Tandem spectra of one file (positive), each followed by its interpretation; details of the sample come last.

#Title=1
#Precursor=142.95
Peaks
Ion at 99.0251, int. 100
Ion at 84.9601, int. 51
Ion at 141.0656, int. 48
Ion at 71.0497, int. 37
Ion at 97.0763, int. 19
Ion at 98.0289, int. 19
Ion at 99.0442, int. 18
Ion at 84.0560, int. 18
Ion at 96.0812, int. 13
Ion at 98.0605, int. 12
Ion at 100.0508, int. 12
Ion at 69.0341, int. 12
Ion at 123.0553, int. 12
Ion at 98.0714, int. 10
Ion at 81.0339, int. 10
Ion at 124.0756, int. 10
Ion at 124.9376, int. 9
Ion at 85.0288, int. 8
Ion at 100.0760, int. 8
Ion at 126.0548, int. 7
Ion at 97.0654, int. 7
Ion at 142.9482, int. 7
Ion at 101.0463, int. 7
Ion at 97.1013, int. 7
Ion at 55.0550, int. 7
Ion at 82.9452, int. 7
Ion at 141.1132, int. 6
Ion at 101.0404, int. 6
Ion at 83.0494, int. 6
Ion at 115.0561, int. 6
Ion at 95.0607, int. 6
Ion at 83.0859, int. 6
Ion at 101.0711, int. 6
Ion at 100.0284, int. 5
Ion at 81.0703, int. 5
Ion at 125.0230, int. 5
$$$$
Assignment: Unknown. Eluted at 172 s.

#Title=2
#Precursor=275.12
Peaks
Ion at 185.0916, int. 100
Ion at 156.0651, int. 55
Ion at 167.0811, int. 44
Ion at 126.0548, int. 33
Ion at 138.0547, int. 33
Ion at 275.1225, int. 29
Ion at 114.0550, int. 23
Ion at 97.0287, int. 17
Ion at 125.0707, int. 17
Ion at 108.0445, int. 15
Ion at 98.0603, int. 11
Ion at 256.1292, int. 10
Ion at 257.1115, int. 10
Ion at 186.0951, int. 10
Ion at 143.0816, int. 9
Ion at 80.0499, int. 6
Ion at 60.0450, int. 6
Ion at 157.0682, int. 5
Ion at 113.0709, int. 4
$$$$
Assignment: Small ions: 108.0445 C6H6NO+, 98.0603 C5H8NO+, 80.0499 C5H6N+. Eluted at 173 s.

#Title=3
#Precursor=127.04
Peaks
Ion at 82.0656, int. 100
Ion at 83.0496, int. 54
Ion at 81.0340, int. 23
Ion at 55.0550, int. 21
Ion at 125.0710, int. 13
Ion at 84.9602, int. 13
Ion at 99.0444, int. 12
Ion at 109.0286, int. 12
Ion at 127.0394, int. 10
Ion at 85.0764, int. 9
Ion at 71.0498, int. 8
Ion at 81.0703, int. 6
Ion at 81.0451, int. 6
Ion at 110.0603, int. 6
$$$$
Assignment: Small ions: 83.0496 C5H7O+, 81.0340 C5H5O+, 55.0550 C4H7+. Eluted at 173 s.

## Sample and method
Source: Nostoc punctiforme
Mass spectrometer: Q Exactive
Preparation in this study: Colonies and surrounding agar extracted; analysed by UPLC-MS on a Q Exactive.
Study design: Nostoc punctiforme wild type and a pks2 knockout mutant were grown on nitrogen-replete (BG11) and nitrogen-free (BG110) agar. Colonies and surrounding agar were extracted to compare metabolite profiles between mutant and wild type.
Sample: genotype: wild type; medium: BG110 agar (no nitrogen); extract: colony and surrounding agar; strain: ATCC 29133 (PCC 73102)
Study: Nostoc punctiforme ATCC 29133
Accession: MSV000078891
